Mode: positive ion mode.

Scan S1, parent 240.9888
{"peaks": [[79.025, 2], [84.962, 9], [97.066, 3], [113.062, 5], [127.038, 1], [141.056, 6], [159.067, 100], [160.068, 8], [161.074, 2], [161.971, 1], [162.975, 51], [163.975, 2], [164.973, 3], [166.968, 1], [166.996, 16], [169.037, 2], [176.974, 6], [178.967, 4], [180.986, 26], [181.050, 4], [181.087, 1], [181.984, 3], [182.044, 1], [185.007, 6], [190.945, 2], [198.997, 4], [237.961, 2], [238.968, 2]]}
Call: Reads as inorganic or metal-containing ion. A better scan would help confirm this. Confidence 0.78. tR 1.1 min.

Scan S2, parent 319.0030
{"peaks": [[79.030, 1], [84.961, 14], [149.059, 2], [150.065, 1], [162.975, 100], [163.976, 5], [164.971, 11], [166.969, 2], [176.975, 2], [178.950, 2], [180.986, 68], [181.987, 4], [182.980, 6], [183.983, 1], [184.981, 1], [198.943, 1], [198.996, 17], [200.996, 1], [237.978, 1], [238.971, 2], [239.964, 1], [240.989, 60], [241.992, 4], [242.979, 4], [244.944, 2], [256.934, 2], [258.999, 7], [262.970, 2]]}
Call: Reads as inorganic or metal-containing ion. Confidence 0.80. tR 1.4 min.

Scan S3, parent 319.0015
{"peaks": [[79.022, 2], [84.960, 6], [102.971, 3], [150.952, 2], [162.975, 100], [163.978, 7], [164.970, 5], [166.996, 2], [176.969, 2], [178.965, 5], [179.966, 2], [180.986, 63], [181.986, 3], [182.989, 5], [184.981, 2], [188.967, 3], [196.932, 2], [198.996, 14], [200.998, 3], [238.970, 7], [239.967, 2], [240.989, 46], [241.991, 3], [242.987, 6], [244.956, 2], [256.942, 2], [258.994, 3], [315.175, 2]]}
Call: Reads as inorganic or metal-containing ion. Confidence 0.80. tR 0.9 min.

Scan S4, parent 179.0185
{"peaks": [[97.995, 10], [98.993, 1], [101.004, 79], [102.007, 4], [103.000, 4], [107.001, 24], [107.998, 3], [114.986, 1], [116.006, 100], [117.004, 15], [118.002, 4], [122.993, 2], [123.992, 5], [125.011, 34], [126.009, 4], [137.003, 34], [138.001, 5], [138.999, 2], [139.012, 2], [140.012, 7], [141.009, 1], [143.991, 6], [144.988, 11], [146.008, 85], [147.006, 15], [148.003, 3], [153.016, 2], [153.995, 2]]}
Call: Composition C4H12NaO2S2+; not identified further. This ion alone may not settle the call. Some main peaks are unassigned, so the spectrum may be mixed. tR 0.9 min.

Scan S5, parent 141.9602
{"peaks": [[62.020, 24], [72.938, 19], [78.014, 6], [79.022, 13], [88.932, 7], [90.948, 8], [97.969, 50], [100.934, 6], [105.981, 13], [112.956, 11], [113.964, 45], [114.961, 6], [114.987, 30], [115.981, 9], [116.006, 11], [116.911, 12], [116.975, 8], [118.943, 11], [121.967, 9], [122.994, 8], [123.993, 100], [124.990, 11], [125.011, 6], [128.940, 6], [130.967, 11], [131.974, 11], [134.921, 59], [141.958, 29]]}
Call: Reads as inorganic or metal-containing ion. Confidence 0.80. tR 0.7 min.

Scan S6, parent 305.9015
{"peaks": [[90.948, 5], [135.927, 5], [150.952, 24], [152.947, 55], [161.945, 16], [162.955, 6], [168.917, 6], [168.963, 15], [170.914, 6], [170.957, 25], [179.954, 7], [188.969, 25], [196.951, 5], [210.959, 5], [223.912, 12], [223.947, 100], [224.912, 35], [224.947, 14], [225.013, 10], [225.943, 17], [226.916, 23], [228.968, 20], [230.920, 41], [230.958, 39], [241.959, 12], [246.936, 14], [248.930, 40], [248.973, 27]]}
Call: Reads as inorganic or metal-containing ion. Confidence 0.80. tR 0.7 min.

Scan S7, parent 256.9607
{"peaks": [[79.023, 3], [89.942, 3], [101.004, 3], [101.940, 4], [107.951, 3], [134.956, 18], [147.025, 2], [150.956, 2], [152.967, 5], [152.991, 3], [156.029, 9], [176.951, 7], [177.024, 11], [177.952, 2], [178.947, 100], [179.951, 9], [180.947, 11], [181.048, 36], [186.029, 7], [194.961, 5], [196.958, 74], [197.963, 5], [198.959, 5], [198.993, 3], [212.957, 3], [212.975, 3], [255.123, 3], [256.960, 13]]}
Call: Reads as inorganic or metal-containing ion. Confidence 0.80. tR 1.1 min.

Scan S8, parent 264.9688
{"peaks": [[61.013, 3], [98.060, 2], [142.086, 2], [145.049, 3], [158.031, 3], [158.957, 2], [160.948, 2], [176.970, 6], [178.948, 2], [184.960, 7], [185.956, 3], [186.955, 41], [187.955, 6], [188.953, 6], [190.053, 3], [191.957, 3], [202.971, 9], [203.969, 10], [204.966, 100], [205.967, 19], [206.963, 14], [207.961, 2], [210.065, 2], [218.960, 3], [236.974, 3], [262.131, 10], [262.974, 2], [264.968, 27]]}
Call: Reads as inorganic or metal-containing ion. Confidence 0.80. tR 0.8 min.

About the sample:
Acquired on: Maxis II HD Bruker q-TOF
Method: filtering window 8 Da
Material: NIH natural products library plate 15
Title: Filtering window from 0.5 to 10 Da - NIH natural products plate 15
Keywords: Spectral libraries, Filtering windows, NIH
